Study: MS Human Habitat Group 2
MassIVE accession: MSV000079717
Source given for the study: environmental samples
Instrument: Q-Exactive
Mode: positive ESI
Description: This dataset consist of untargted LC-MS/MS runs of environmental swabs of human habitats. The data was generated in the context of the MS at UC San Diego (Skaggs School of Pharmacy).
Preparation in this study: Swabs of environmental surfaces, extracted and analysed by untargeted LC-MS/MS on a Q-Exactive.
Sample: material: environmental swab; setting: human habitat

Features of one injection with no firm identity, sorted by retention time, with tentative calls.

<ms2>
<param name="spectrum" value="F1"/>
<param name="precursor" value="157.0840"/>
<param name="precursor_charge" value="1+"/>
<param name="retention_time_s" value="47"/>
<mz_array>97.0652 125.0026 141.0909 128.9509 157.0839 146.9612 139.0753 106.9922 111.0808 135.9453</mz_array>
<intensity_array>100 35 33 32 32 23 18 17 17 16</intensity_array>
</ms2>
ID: Tentative composition C6H14NaO3+. The call may need more than this one scan.

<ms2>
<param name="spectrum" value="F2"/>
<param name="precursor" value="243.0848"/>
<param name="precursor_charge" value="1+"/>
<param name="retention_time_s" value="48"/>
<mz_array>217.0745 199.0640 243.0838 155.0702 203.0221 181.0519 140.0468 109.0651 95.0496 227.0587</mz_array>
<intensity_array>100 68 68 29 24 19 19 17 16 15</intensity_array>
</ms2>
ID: Fragments with one fitting formula: 109.0651 C7H9O+, 95.0496 C6H7O+.

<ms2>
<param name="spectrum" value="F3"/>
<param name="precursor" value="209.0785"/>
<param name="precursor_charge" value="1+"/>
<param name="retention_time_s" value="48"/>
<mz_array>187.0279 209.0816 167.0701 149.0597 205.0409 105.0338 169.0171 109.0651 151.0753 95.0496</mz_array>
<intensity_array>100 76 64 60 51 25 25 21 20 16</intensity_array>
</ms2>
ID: Fragments with one fitting formula: 109.0651 C7H9O+, 95.0496 C6H7O+.

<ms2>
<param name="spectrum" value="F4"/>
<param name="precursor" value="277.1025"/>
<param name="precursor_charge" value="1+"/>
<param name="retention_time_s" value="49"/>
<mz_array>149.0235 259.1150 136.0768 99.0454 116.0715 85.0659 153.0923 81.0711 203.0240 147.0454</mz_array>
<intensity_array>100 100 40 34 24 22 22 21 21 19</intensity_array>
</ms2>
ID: Fragments with one fitting formula: 116.0715 C5H10NO2+.

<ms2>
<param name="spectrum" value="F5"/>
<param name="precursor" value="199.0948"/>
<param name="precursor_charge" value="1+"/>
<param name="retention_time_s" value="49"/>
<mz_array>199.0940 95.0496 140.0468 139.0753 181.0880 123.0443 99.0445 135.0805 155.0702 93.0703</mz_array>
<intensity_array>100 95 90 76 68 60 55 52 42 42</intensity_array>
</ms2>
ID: Fragments with one fitting formula: 123.0443 C7H7O2+.

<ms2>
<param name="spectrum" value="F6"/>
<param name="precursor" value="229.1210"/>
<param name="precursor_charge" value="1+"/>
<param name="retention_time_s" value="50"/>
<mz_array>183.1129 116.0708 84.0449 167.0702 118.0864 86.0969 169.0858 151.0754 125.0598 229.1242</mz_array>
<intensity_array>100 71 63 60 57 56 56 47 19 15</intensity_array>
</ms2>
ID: Mass differences fit C6H6 to 151.0754. Fragments with one fitting formula: 125.0598 C7H9O2+, 86.0969 C5H12N+. Often a marker: 86.0969 (leucine or isoleucine immonium); isomers are possible.

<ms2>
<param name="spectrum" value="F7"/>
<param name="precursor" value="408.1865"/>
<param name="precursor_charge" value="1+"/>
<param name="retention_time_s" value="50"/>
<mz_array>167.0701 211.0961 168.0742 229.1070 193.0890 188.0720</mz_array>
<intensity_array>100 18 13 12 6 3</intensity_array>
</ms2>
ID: Tentatively COc1cc(CC(O)CO)cc(OC)c1OC1OC(CO)C(O)C(O)C1O or a related isomer (C17H26O10, [M+NH4]+).
Annotated peaks: 229.1070 = C11H17O5+ (loss of C6H13NO5); 211.0961 = C11H15O4+ (loss of C6H15NO6); 167.0701 = C9H11O3+
Ranked candidates for C17H26O10 [M+NH4]+: COc1cc(CC(O)CO)cc(OC)c1OC1OC(CO)C(O)C(O)C1O, p=0.53; Todatriol glucoside, COc1cc(CC(O)COC2OC(CO)C(O)C(O)C2O)cc(O)c1OC, p=0.10; COc1cc(CC(O)COC2OC(CO)C(O)C(O)C2O)cc(OC)c1O, p=0.06; none of these, p=0.31

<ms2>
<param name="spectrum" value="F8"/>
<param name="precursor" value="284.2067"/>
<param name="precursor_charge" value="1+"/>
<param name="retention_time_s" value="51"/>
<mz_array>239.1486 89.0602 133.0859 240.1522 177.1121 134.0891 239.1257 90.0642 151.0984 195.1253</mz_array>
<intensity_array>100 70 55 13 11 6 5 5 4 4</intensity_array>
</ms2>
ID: Tentative composition C12H30NO6+. The call may need more than this one scan.
Annotated peaks: 239.1486 = C10H23O6+ (loss of C2H7N); 89.0602 = C4H9O2+ (loss of C8H21NO4)

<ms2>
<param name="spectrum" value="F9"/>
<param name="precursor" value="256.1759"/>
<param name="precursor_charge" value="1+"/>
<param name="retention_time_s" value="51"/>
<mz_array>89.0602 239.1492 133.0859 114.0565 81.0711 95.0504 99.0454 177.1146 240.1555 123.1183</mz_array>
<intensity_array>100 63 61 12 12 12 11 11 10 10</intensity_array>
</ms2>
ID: Tentative composition C10H26NO6+.
Annotated peaks: 239.1492 = C10H23O6+ (loss of NH3); 89.0602 = C4H9O2+ (loss of C6H17NO4)
Ranked candidates for C10H22O6 [M+NH4]+: pentaethylene glycol, OCCOCCOCCOCCOCCO, p=0.22; none of these, p=0.78

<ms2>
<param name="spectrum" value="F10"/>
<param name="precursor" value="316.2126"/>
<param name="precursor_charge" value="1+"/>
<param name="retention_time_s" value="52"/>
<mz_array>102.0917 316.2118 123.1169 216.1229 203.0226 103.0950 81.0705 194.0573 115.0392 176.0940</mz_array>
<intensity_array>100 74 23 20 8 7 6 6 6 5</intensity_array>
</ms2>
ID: Likely formula C16H29NO5 ([M+H]+, ion C16H30NO5+).
Annotated peaks: 316.2118 = C16H30NO5+ (precursor); 216.1229 = C10H18NO4+ (loss of C6H12O); 123.1169 = C9H15+ (loss of C7H15NO5); 115.0392 = C5H7O3+; 102.0917 = C5H12NO+; 81.0705 = C6H9+
Ranked candidates for C16H29NO5 [M+H]+: COC(=O)CCC(=O)OCCN1C(C)(C)CC(O)CC1(C)C, p=0.38; C=C(CC(=O)OC)OOCCN1C(C)(C)CC(O)CC1(C)C, p=0.06; none of these, p=0.56

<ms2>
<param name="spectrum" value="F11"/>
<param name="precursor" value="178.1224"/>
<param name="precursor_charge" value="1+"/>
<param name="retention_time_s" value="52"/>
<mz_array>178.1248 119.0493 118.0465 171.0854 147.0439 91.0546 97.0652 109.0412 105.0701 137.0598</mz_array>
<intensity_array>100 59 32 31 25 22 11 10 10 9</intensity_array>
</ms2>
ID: Mass differences fit C3H9N to 119.0493. Fragments with one fitting formula: 105.0701 C8H9+, 97.0652 C6H9O+, 91.0546 C7H7+. Often a marker: 91.0546 (benzyl or tropylium); isomers are possible.

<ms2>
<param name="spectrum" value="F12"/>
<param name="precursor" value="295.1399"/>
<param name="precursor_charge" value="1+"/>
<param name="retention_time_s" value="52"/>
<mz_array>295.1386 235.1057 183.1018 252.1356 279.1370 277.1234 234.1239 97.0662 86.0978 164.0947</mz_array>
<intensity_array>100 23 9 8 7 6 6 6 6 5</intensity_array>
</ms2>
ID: Mass differences fit HNCO to 252.1356.

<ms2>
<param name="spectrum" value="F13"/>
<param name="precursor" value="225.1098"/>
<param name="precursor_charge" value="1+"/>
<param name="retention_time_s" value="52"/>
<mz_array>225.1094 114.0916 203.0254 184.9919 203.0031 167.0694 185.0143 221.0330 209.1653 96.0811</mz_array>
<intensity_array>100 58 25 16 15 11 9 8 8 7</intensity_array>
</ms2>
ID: Tentative composition C10H18NaO4+. This scan alone may not settle the call.

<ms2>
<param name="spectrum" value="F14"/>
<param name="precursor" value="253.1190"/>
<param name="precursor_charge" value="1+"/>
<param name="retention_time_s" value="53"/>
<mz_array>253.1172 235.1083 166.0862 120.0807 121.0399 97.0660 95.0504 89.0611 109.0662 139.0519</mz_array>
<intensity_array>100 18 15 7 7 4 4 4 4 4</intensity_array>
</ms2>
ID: Likely Ser-phe, NC(CO)C(=O)NC(Cc1ccccc1)C(=O)O or a close isomer (C12H16N2O4, [M+H]+). Likely class: Carboxylic acids and derivatives. This scan alone may not settle the call.
Annotated peaks: 253.1172 = C12H17N2O4+ (precursor); 235.1083 = C12H15N2O3+ (loss of H2O); 166.0862 = C9H12NO2+ (loss of C3H5NO2); 121.0399 = C6H5N2O+ (loss of C6H12O3); 120.0807 = C8H10N+ (loss of C4H7NO4)
Ranked candidates for C12H16N2O4 [M+H]+: Ser-phe, NC(CO)C(=O)NC(Cc1ccccc1)C(=O)O, p=0.78; none of these, p=0.22

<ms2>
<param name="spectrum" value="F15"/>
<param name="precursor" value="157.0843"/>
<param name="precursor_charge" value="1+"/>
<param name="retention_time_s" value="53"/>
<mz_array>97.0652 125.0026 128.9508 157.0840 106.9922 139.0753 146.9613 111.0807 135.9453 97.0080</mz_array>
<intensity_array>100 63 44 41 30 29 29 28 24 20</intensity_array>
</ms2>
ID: Tentative composition C6H14NaO3+. The call may need more than this one scan. Much of the strong signal is not assigned to this ion.

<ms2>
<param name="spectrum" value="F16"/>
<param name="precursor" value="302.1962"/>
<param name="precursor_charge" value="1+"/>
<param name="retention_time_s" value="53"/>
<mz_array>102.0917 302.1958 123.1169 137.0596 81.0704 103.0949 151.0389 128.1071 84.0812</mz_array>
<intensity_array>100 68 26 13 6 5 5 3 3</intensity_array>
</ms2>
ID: Tentatively CC1(C)CC(OC(=O)CCC(=O)O)CC(C)(C)N1CCO (C15H27NO5, [M+H]+).
Annotated peaks: 302.1958 = C15H28NO5+ (precursor); 151.0389 = C8H7O3+ (loss of C7H21NO2); 137.0596 = C8H9O2+ (loss of C7H19NO3); 123.1169 = C9H15+ (loss of C6H13NO5); 102.0917 = C5H12NO+; 81.0704 = C6H9+
Ranked candidates for C15H27NO5 [M+H]+: CC1(C)CC(OC(=O)CCC(=O)O)CC(C)(C)N1CCO, p=0.65; CC1(C)CC(O)CC(C)(C)N1CCOC(=O)CCC(=O)O, p=0.05; CCON1C(C)(C)CC(OC(=O)CCC(=O)O)CC1(C)C, p=0.04; CC(O)N1C(C)(C)CC(OC(=O)CCC(=O)O)CC1(C)C, p=0.03; none of these, p=0.23

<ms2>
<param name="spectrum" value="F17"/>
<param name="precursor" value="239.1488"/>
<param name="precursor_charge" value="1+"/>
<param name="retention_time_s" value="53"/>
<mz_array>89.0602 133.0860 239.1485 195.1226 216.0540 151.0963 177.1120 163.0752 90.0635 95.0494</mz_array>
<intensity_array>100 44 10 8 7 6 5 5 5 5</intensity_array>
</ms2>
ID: Tentatively pentaethylene glycol, OCCOCCOCCOCCOCCO (C10H22O6, [M+H]+).
Annotated peaks: 239.1485 = C10H23O6+ (precursor); 195.1226 = C8H19O5+ (loss of C2H4O); 177.1120 = C8H17O4+ (loss of C2H6O2); 151.0963 = C6H15O4+ (loss of C4H8O2); 95.0494 = C6H7O+ (loss of C4H16O5); 89.0602 = C4H9O2+ (loss of C6H14O4)
Ranked candidates for C10H22O6 [M+H]+: pentaethylene glycol, OCCOCCOCCOCCOCCO, p=0.52; none of these, p=0.48

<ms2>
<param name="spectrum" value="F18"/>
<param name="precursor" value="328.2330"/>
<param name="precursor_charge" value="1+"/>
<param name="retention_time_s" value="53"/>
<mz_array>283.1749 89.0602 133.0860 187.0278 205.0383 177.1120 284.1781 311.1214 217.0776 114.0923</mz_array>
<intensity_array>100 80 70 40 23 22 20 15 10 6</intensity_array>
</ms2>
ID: Likely formula C14H30O7 ([M+NH4]+, ion C14H34NO7+). Likely class: Organooxygen compounds. This scan alone may not settle the call.
Annotated peaks: 283.1749 = C12H27O7+ (loss of C2H7N); 177.1120 = C8H17O4+ (loss of C6H17NO3); 89.0602 = C4H9O2+
Ranked candidates for C14H30O7 [M+NH4]+: CCOCCOCCOCCOCCOCCOCCO, p=0.10; none of these, p=0.90

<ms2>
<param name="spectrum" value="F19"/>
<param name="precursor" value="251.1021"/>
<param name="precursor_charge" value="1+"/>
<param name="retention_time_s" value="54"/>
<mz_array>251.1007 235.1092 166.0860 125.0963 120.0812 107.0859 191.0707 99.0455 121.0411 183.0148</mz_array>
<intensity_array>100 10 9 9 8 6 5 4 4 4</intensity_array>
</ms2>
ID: Fragments with one fitting formula: 120.0812 C8H10N+, 107.0859 C8H11+. Often a marker: 120.0812 (phenylalanine immonium); isomers are possible. Candidate ion formulas, none certain: C12H15N2O4+ (53% of fragment height).

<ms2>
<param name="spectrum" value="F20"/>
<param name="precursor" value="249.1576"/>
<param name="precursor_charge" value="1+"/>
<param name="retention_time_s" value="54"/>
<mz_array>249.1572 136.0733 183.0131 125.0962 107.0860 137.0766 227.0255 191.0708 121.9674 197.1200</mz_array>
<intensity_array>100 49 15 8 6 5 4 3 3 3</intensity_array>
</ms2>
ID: Tentative composition C12H22N2NaO2+.
Annotated peaks: 249.1572 = C12H22N2NaO2+ (precursor); 136.0733 = C6H11NNaO+ (loss of C6H11NO); 107.0860 = C8H11+ (loss of C4H11N2NaO2)

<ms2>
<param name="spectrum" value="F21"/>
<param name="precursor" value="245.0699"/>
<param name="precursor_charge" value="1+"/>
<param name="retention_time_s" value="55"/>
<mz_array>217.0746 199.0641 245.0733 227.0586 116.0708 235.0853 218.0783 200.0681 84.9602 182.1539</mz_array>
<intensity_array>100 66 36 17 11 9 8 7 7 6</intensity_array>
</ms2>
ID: Likely metal adduct ion. This scan alone may not settle the call.

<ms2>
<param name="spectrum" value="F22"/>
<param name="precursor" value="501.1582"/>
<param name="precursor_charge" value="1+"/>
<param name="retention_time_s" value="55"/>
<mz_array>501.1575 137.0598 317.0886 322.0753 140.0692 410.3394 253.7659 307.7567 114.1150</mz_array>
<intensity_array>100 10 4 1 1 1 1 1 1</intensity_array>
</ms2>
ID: Tentatively Kelampayoside A, COc1cc(OC2OC(COC3OCC(O)(CO)C3O)C(O)C(O)C2O)cc(OC)c1OC or a related isomer (C20H30O13, [M+Na]+). This scan alone may not settle the call.
Annotated peaks: 501.1575 = C20H30NaO13+ (precursor); 317.0886 = C13H17O9+ (loss of C7H13NaO4); 137.0598 = C8H9O2+
Ranked candidates for C20H30O13 [M+Na]+: Kelampayoside A, COc1cc(OC2OC(COC3OCC(O)(CO)C3O)C(O)C(O)C2O)cc(OC)c1OC, p=0.13; COc1cc(OC2OC(COC3OCC(O)C(O)C3O)C(O)C(O)C2O)cc(OC)c1OC, p=0.04; none of these, p=0.83

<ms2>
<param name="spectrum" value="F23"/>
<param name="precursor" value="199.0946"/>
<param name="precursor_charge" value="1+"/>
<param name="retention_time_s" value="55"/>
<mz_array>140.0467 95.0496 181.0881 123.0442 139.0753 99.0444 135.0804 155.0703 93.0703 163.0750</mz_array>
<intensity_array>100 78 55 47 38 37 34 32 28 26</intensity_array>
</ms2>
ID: Fragments with one fitting formula: 123.0442 C7H7O2+.

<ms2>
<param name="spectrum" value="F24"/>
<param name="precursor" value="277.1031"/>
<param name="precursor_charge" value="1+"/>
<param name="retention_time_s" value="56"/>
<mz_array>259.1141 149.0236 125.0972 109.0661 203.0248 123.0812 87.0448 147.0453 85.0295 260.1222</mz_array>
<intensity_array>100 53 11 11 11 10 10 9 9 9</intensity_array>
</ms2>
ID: Fragments with one fitting formula: 87.0448 C4H7O2+.

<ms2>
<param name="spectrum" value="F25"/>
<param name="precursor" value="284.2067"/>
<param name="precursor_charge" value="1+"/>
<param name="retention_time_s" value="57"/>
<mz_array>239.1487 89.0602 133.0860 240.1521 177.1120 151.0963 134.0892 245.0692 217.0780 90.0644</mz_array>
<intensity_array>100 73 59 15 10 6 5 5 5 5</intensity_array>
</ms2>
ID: Likely formula C12H26O6 ([M+NH4]+, ion C12H30NO6+). This scan alone may not settle the call.
Annotated peaks: 239.1487 = C10H23O6+ (loss of C2H7N); 151.0963 = C6H15O4+ (loss of C6H15NO2); 89.0602 = C4H9O2+ (loss of C8H21NO4)

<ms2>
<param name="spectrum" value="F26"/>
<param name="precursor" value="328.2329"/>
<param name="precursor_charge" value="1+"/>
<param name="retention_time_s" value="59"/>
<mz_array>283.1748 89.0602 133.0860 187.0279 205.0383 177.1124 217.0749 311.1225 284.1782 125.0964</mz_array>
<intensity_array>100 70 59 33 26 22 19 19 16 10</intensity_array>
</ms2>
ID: Likely formula C14H30O7 ([M+NH4]+, ion C14H34NO7+). This scan alone may not settle the call.
Annotated peaks: 283.1748 = C12H27O7+ (loss of C2H7N); 177.1124 = C8H17O4+ (loss of C6H17NO3); 89.0602 = C4H9O2+
Ranked candidates for C14H30O7 [M+NH4]+: CCOCCOCCOCCOCCOCCOCCO, p=0.10; none of these, p=0.90

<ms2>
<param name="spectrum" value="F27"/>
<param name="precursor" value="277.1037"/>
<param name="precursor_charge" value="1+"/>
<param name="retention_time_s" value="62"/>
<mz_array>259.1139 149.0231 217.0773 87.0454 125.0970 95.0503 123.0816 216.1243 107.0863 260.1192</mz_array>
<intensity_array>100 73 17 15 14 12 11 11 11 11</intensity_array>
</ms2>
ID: Fragments with one fitting formula: 107.0863 C8H11+.

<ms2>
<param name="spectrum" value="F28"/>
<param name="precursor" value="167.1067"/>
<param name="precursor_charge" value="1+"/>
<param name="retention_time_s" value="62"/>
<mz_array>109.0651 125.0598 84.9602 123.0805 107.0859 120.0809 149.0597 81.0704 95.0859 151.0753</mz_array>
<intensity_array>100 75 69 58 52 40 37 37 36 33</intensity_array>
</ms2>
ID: Mass differences fit C3H6 to 125.0598, C2H4O2 to 107.0859. Fragments with one fitting formula: 125.0598 C7H9O2+, 120.0809 C8H10N+, 109.0651 C7H9O+, 107.0859 C8H11+, 95.0859 C7H11+, 81.0704 C6H9+. Often a marker: 120.0809 (phenylalanine immonium); isomers are possible.

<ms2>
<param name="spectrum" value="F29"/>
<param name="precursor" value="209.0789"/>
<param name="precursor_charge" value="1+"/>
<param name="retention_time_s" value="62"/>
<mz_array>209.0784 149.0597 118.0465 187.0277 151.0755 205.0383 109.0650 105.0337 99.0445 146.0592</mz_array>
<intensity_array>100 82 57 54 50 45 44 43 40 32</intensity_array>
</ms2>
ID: Tentative composition C9H14NaO4+. The call may need more than this one scan.

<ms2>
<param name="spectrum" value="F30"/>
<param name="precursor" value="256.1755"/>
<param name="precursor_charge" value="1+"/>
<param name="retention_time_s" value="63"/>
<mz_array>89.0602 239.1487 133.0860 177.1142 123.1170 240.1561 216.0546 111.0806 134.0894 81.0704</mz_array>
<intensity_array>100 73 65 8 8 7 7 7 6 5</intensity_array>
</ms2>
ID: [M+NH4]+ of C10H22O6, probably pentaethylene glycol, OCCOCCOCCOCCOCCO.
Annotated peaks: 239.1487 = C10H23O6+ (loss of NH3); 123.1170 = C9H15+ (loss of CH11NO6); 111.0806 = C7H11O+ (loss of C3H15NO5); 89.0602 = C4H9O2+ (*CCOCCO); 81.0704 = C6H9+ (loss of C4H17NO6)
Ranked candidates for C10H22O6 [M+NH4]+: pentaethylene glycol, OCCOCCOCCOCCOCCO, p=0.88; none of these, p=0.12

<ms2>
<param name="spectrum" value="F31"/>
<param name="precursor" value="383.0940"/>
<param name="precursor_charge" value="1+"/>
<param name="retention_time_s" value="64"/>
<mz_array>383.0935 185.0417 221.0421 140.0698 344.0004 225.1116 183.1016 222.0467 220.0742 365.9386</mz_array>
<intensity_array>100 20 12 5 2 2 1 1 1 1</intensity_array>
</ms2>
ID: Likely formula C15H20O10 ([M+Na]+, ion C15H20NaO10+). This scan alone may not settle the call.
Annotated peaks: 383.0935 = C15H20NaO10+ (precursor); 225.1116 = C12H17O4+ (loss of C3H3NaO6); 221.0421 = C9H10NaO5+ (loss of C6H10O5); 185.0417 = C6H10NaO5+ (loss of C9H10O5); 183.1016 = C10H15O3+ (loss of C5H5NaO7)
Ranked candidates for C15H20O10 [M+Na]+: Benzoic acid + 1O, 2MeO, O-Hex, COc1cc(C(=O)OC2OC(CO)C(O)C(O)C2O)cc(OC)c1O, p=0.08; COc1cc(C(=O)OC2OC(CO)C(O)C(O)C2O)cc(O)c1OC, p=0.05; Glucosyringic acid, COc1cc(C(=O)O)cc(OC)c1OC1OC(CO)C(O)C(O)C1O, p=0.04; none of these, p=0.83

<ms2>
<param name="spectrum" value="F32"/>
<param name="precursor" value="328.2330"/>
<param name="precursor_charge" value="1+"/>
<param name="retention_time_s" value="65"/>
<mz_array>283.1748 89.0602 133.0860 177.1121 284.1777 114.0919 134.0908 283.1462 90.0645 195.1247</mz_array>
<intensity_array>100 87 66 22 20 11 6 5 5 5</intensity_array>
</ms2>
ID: Tentatively CCOCCOCCOCCOCCOCCOCCO (C14H30O7, [M+NH4]+). Likely class: Organooxygen compounds.
Annotated peaks: 283.1748 = C12H27O7+ (loss of C2H7N); 177.1121 = C8H17O4+ (loss of C6H17NO3); 89.0602 = C4H9O2+
Ranked candidates for C14H30O7 [M+NH4]+: CCOCCOCCOCCOCCOCCOCCO, p=0.61; none of these, p=0.39

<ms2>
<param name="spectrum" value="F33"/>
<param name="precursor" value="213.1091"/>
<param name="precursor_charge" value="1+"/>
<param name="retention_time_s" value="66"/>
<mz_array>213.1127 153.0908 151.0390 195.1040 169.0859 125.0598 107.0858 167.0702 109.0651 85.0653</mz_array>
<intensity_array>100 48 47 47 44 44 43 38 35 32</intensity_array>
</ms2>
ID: Fragments with one fitting formula: 85.0653 C5H9O+.

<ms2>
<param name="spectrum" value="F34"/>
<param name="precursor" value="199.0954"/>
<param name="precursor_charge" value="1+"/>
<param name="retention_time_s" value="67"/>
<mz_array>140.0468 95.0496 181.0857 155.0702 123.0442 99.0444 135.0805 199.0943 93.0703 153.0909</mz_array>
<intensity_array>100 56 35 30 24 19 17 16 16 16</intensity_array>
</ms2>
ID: Likely formula C10H14O4 ([M+H]+, ion C10H15O4+). This scan alone may not settle the call.
Annotated peaks: 181.0857 = C10H13O3+ (loss of H2O); 155.0702 = C8H11O3+ (loss of C2H4O); 153.0909 = C9H13O2+ (loss of CH2O2); 140.0468 = C7H8O3+•; 123.0442 = C7H7O2+ (loss of C3H8O2); 99.0444 = C5H7O2+ (loss of C5H8O2); 95.0496 = C6H7O+ (loss of C4H8O3); 93.0703 = C7H9+ (loss of C3H6O4)
